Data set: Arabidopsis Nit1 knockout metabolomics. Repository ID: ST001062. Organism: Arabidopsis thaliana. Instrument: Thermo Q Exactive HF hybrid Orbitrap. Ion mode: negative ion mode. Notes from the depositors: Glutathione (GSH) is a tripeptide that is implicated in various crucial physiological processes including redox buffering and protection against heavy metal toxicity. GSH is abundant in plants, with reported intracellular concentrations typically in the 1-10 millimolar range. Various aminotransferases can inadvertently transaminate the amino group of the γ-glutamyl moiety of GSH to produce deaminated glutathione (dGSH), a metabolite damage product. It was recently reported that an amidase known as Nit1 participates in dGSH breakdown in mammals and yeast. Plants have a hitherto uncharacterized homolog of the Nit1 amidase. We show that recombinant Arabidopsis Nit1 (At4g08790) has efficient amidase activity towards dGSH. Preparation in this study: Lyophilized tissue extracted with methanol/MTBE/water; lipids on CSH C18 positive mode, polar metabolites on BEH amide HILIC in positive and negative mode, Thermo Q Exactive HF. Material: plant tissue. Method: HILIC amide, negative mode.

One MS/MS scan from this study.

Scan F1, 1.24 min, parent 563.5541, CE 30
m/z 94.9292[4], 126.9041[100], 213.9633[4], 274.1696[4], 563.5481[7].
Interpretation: Likely inorganic or metal-containing ion. Estimated probability 0.65.
